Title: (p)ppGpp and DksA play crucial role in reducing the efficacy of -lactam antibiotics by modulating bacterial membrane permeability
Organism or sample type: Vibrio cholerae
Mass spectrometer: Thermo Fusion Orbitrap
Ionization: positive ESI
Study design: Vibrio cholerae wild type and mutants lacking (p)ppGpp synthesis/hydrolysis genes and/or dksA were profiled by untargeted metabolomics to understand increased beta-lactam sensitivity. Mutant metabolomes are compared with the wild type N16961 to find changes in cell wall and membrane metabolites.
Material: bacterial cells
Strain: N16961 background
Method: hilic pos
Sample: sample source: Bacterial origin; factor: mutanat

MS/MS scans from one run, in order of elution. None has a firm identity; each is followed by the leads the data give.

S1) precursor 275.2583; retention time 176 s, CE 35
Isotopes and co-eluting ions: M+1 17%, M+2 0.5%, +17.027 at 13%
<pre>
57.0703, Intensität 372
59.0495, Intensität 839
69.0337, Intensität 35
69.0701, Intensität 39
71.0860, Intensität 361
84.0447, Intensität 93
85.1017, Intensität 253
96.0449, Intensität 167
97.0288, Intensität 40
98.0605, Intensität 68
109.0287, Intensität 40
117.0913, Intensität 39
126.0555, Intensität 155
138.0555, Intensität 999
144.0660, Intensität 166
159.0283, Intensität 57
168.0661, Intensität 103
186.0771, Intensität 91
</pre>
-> Fragment formulas: 59.0495 C3H7O+, 57.0703 C4H9+. C16H35O3+; most likely C16H34O3 as [M+H]+. No structure assigned. Confidence 0.72.
Structure candidates for C16H34O3 [M+H]+, most likely first: 1-(1-decoxypropan-2-yloxy)propan-2-ol, CCCCCCCCCCOCC(C)OCC(C)O 34% | 2-(2-decoxypropoxy)propan-1-ol, CCCCCCCCCCOC(C)COC(C)CO 6% | none of these 60%

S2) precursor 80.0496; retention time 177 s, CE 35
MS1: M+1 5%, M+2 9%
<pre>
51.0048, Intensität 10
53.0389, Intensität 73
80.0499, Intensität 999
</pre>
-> Losses from the precursor: HCN to 53.0389. The ion is C5H6N+. This scan alone may not settle the call. Confidence 0.98.

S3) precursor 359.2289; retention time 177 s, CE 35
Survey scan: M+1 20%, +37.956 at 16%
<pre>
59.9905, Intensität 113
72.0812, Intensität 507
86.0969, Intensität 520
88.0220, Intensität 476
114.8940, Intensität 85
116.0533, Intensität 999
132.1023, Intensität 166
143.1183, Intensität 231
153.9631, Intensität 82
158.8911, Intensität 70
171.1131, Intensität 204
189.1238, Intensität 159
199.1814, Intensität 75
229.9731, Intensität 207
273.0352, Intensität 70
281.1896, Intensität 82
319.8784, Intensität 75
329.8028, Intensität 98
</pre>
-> Fragment formulas: 143.1183 C7H15N2O+, 86.0969 C5H12N+, 72.0812 C4H10N+. C16H31N4O5+; most likely C16H30N4O5 as [M+H]+. No structure assigned.

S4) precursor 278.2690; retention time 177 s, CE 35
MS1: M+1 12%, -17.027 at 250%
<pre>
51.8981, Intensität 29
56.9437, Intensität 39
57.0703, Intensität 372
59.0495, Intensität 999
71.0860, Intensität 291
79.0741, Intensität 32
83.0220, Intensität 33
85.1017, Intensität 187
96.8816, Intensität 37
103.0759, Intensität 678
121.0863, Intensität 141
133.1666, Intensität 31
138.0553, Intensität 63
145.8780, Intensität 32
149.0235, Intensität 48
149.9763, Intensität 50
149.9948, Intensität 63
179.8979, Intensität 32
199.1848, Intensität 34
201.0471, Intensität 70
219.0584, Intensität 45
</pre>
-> Fragment formulas: 103.0759 C5H11O2+, 59.0495 C3H7O+, 57.0703 C4H9+. [M+NH4]+ of C15H32O3; a weak lead is 1-[2-(2-methoxyethoxy)ethoxy]decane, CCCCCCCCCCOCCOCCOC or something close to it. Confidence 0.51.
Structure candidates for C15H32O3 [M+NH4]+, most likely first: 1-[2-(2-methoxyethoxy)ethoxy]decane, CCCCCCCCCCOCCOCCOC 51% | 2-(1-decoxypropan-2-yloxy)ethanol, CCCCCCCCCCOCC(C)OCCO 4% | none of these 45%

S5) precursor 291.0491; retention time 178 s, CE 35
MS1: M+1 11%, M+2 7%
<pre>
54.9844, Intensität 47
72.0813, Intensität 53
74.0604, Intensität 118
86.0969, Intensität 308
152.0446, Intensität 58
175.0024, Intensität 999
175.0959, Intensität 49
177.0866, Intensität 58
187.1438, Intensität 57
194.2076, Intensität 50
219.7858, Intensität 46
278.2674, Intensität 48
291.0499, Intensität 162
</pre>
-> Tentative formulas, best first: C8H12N4O6P+ (54% of fragment height). If right, neutral C8H11N4O6P, [M+H]+. Assuming C8H12N4O6P+: main product ions: 86.0969 C5H12N+, 74.0604 C3H8NO+. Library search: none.

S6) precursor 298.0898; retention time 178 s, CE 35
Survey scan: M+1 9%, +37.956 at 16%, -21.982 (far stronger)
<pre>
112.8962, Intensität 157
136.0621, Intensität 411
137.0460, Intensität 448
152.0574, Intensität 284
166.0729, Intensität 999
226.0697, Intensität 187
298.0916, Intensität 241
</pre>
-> Ion formula probably C11H17NNaO7+. This scan alone may not settle the call. Much of the strong signal is not assigned to this ion.

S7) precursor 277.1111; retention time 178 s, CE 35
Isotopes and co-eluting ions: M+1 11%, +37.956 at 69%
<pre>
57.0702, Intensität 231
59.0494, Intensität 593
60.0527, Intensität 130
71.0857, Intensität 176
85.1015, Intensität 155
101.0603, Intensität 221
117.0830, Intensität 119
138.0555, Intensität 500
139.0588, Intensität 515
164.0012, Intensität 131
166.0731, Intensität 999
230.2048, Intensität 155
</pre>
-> The ion is C11H18NO7+. The selected precursor is its M+1 isotope peak.

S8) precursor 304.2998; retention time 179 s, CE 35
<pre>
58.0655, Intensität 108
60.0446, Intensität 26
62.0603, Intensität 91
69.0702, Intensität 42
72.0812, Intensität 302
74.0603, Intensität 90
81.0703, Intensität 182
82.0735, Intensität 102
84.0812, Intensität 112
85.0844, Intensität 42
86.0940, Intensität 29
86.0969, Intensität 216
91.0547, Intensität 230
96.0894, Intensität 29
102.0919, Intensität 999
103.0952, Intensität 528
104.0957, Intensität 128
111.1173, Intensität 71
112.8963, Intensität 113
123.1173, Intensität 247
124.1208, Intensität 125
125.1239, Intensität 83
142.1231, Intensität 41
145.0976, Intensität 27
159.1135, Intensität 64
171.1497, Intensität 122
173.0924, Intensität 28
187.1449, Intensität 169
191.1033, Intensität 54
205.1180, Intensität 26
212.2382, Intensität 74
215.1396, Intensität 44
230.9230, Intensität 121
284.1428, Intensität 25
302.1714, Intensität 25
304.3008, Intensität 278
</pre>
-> Ion formula probably C21H38N+. The spectrum may be mixed.

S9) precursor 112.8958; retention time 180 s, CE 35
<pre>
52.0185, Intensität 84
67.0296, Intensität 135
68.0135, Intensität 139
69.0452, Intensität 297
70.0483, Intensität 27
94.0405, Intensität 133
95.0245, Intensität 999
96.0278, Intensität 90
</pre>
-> No confident formula. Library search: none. The spectrum may be mixed.

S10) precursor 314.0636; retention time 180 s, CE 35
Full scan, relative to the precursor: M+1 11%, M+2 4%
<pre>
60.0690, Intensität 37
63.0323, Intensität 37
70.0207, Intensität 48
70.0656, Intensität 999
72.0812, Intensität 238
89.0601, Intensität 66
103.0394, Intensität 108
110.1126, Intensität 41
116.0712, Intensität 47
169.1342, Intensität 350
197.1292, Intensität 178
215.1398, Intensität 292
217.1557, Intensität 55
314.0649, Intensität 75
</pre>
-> Ion formula probably C11H17KNO7+. This ion alone may not settle the call. Confidence 0.73.

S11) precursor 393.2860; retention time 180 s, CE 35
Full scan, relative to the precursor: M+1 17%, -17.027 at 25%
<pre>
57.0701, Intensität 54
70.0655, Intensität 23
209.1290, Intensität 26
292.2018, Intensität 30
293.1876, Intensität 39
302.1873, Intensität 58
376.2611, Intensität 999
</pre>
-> Losses from the precursor: NH3 to 376.2611. Peaks explained: 376.2611 C21H34N3O3+, 57.0701 C4H9+. Tentatively CC(C)(C)C(=O)Nc1cc(NC(=O)C(C)(C)C)cc(NC(=O)C(C)(C)C)c1 (C21H33N3O3, [M+NH4]+). Class: Benzene and substituted derivatives. Confidence 0.64.
Structure candidates for C21H33N3O3 [M+NH4]+, most likely first: CC(C)(C)C(=O)Nc1cc(NC(=O)C(C)(C)C)cc(NC(=O)C(C)(C)C)c1 64% | N-[3,5-bis(2-methylbutanoylamino)phenyl]-2-methylbutanamide, CCC(C)C(=O)Nc1cc(NC(=O)C(C)CC)cc(NC(=O)C(C)CC)c1 5% | none of these 31%

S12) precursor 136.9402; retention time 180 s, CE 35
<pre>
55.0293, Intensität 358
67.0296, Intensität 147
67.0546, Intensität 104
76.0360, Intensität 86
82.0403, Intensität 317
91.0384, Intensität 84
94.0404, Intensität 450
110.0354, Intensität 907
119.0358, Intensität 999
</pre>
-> No confident formula. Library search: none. The spectrum may be mixed.

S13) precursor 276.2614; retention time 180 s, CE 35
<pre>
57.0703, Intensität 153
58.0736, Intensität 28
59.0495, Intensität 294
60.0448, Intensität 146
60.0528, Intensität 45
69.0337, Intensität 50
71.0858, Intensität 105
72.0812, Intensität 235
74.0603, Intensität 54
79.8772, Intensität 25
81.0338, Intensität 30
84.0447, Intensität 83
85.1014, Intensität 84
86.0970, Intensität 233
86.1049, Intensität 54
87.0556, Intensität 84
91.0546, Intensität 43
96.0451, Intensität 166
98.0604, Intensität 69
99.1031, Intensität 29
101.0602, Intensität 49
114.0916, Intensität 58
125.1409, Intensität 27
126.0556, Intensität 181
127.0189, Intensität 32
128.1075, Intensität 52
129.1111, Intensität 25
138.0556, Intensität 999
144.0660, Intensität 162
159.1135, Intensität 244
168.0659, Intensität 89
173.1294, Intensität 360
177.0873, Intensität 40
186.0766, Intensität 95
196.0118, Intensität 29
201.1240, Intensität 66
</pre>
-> No confident formula. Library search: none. The spectrum may be mixed.

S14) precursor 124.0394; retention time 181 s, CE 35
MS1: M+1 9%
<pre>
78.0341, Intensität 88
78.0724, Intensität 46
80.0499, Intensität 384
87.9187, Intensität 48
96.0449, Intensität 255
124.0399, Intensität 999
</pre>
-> Losses from the precursor: CO to 96.0449, CO2 to 80.0499, CH2O2 to 78.0341. Fragment formulas: 96.0449 C5H6NO+, 80.0499 C5H6N+, 78.0341 C5H4N+. [M+H]+ of C6H5NO2; a weak lead is nicotinic acid, O=C(O)c1cccnc1 or something close to it. Confidence 0.53.
Structure candidates for C6H5NO2 [M+H]+, most likely first: nicotinic acid, O=C(O)c1cccnc1 49% | Isonicotinic acid, O=C(O)c1ccncc1 19% | none of these 32%

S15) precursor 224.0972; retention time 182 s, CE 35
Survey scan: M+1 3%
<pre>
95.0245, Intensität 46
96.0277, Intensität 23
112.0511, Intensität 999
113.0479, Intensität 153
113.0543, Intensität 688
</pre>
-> The ion is C8H11N6O2+. The selected precursor is its M+1 isotope peak. Confidence 0.98.
